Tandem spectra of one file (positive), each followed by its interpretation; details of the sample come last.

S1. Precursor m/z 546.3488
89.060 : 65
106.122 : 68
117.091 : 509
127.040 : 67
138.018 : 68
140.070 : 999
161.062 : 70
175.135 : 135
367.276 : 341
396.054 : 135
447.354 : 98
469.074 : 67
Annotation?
The ion is C24H52NO12+. A better scan would help confirm this. Retention 2.9 min.
Annotated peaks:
m/z 89.060 C4H9O2+
m/z 117.091 C6H13O2+
m/z 175.135 C12H17N+•

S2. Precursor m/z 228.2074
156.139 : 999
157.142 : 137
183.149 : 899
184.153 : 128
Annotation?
Tentative composition C12H26N3O+. A better scan would help confirm this. Retention 2.9 min.
Annotated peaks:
m/z 156.139 C9H18NO+ loss of C3H8N2
m/z 183.149 C10H19N2O+ loss of C2H7N

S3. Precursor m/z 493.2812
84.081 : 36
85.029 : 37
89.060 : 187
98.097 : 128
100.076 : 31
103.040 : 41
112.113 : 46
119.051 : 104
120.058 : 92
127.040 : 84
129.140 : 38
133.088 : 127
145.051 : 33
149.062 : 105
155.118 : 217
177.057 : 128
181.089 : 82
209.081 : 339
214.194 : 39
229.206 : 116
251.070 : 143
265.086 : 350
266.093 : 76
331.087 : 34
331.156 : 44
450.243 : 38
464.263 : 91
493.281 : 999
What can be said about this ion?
Tentatively O=C1C2c3cc(ccc3OC2c2ccc(O)cc2)C2CC(O)=NCCCN1CCCCNCCCN2 or a related isomer (C28H36N4O4, [M+H]+). A better scan would help confirm this. Retention 2.9 min.
Possible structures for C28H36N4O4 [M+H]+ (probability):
O=C1C2c3cc(ccc3OC2c2ccc(O)cc2)C2CC(O)=NCCCN1CCCCNCCCN2, p=30%
O=C1CC2NCCCCNCCCN(CCCN1)C(=O)C1c3cc2ccc3OC1c1ccc(O)cc1, p=7%
O=C1CC2NCCCNCCCCN(CCCN1)C(=O)C=Cc1ccc(O)c(c1)Oc1ccc2cc1, p=6%
O=C1CC2NCCCNCCCCN(CCCN1)C(=O)C1c3c(cccc32)OC1c1ccc(O)cc1, p=5%
not listed, p=52%
Annotated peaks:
m/z 84.081 C5H10N+
m/z 85.029 C4H5O2+
m/z 98.097 C6H12N+
m/z 100.076 C5H10NO+
m/z 103.040 C4H7O3+
m/z 112.113 C7H14N+
m/z 145.051 C7H5N4+
m/z 155.118 C8H15N2O+
m/z 177.057 C13H7N+•
m/z 181.089 C13H11N+•
m/z 209.081 C11H13O4+
m/z 251.070 C16H11O3+
m/z 265.086 C17H13O3+
m/z 266.093 C15H12N3O2+
m/z 331.156 C20H19N4O+
m/z 493.281 precursor

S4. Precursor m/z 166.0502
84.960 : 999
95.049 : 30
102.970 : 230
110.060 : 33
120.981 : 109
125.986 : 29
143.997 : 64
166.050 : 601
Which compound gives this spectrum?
Probably not a sample metabolite as such: calcium adduct ion, CaC2H12N3O3+. Retention 2.9 min.

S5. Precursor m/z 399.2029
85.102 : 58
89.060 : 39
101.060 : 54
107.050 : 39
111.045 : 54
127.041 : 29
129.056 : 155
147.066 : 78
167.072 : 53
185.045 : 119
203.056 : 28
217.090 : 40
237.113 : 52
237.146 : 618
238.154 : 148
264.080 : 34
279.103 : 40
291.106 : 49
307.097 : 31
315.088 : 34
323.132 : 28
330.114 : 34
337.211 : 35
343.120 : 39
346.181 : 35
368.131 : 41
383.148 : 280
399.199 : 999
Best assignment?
By mass alone: 107.050 C7H7O+, 101.060 C5H9O2+, 89.060 C4H9O2+, 85.102 C6H13+. Formula: undetermined. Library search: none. Retention 2.9 min.

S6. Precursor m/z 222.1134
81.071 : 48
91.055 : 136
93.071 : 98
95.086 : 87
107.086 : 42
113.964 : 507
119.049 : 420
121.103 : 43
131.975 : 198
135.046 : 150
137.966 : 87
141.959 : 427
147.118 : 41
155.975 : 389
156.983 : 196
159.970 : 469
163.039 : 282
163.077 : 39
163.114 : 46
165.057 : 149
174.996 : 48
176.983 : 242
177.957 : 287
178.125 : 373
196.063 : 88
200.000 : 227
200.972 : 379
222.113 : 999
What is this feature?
The ion is C12H16NO3+. A better scan would help confirm this. Much of the strong signal is not assigned to this ion. Retention 2.9 min.

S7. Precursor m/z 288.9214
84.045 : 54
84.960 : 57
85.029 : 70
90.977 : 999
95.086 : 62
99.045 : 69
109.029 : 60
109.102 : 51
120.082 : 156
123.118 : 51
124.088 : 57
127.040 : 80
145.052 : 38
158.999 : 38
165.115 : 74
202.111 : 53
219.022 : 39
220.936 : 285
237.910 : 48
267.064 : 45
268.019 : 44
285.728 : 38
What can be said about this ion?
Reads as inorganic or metal-containing ion. Retention 2.9 min.

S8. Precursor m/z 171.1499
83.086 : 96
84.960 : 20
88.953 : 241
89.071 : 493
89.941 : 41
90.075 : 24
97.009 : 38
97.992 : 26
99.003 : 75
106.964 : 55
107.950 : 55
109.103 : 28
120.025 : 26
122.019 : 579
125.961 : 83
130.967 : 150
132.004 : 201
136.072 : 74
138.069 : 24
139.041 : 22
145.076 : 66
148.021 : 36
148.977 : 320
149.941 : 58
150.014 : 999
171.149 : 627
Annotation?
Tentative composition C9H19N2O+. This spectrum alone may not be enough to confirm it. Much of the strong signal is not assigned to this ion. Retention 2.9 min.

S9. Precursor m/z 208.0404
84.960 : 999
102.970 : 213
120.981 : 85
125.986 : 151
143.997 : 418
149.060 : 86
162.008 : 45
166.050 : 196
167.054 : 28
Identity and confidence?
Probably not a sample metabolite as such: calcium adduct ion, CaC7H10N3O2+. A better scan would help confirm this. Retention 2.9 min.

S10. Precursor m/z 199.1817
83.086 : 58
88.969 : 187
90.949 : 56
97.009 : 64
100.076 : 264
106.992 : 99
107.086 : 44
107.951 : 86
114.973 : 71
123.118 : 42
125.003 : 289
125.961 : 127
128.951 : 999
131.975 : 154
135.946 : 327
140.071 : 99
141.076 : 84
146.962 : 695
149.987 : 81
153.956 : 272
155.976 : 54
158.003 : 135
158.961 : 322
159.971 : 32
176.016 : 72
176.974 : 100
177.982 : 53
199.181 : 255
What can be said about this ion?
Tentative composition C11H23N2O+. This spectrum alone may not be enough to confirm it. Much of the strong signal is not assigned to this ion. Retention 2.9 min.

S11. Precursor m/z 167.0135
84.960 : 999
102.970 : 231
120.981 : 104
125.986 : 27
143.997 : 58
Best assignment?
Reads as inorganic or metal-containing ion. Retention 3.0 min.

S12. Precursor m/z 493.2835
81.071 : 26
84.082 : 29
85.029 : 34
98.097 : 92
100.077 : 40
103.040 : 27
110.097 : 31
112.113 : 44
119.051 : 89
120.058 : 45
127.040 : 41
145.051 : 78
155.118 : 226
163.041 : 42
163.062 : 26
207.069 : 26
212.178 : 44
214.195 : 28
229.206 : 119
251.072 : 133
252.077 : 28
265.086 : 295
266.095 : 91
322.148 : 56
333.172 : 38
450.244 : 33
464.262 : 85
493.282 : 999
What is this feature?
By mass alone: 155.118 C8H15N2O+, 145.051 C7H5N4+, 100.077 C5H10NO+, 85.029 C4H5O2+, 84.082 C5H10N+, 81.071 C6H9+. Formula: undetermined. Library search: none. Retention 3.0 min.

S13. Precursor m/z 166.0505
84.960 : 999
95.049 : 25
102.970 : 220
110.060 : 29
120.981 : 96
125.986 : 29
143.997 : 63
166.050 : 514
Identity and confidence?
Probably not a sample metabolite as such: calcium adduct ion, CaC2H12N3O3+. Retention 3.0 min.

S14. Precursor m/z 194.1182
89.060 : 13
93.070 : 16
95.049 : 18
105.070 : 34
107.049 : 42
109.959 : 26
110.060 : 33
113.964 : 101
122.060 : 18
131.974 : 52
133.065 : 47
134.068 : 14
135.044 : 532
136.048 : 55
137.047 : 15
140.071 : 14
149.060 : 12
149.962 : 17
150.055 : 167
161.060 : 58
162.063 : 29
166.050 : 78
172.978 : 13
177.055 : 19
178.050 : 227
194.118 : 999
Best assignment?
C11H16NO2+; most likely C11H15NO2 as [M+H]+. No structure assigned. Retention 3.0 min.
Annotated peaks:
m/z 105.070 C8H9+ loss of C3H7NO2
m/z 107.049 C7H7O+ loss of C4H9NO
m/z 110.060 C6H8NO+ loss of C5H8O
m/z 133.065 C9H9O+ loss of C2H7NO
m/z 135.044 C8H7O2+ loss of C3H9N
m/z 150.055 C8H8NO2+ loss of C3H8
m/z 194.118 precursor

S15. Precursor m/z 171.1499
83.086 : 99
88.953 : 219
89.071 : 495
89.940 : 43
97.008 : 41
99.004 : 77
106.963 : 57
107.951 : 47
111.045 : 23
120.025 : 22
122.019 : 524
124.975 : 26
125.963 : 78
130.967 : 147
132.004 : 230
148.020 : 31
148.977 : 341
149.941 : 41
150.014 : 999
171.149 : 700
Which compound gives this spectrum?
Tentative composition C9H19N2O+. This spectrum alone may not be enough to confirm it. Much of the strong signal is not assigned to this ion. Retention 3.0 min.

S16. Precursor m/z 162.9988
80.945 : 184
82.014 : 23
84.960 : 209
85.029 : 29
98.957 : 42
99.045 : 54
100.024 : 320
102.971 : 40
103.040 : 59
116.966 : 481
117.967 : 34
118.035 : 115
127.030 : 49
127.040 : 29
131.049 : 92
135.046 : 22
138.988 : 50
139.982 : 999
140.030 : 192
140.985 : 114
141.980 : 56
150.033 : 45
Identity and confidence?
Reads as inorganic or metal-containing ion. Retention 3.0 min.

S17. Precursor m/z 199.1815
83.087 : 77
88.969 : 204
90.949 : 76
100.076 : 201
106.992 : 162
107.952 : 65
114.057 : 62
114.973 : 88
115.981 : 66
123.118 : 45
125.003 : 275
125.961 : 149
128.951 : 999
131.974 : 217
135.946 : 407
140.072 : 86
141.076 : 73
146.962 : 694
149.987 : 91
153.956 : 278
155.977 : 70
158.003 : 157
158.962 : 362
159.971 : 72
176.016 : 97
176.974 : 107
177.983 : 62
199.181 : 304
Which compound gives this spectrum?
Tentative composition C11H23N2O+. This spectrum alone may not be enough to confirm it. Much of the strong signal is not assigned to this ion. Retention 3.0 min.

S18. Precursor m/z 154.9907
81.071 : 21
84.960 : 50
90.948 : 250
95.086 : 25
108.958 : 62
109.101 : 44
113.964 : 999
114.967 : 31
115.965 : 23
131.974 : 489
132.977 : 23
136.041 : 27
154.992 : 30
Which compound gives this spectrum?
Reads as inorganic or metal-containing ion. Retention 3.0 min.

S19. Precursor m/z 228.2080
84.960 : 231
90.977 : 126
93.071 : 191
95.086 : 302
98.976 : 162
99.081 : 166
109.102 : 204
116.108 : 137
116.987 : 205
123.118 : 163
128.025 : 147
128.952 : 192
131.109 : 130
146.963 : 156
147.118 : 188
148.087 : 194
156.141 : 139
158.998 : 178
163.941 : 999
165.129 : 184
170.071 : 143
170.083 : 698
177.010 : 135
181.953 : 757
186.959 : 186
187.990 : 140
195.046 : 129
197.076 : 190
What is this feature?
Tentative composition C12H26N3O+. A better scan would help confirm this. Retention 3.1 min.

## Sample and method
Organism or sample type: Zea mays with Bacillus subtilis
MS platform: Q-Exactive
Preparation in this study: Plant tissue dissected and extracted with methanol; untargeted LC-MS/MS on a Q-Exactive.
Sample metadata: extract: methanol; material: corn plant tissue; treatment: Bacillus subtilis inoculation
Title: Corn-Bacillus Interaction V
Repository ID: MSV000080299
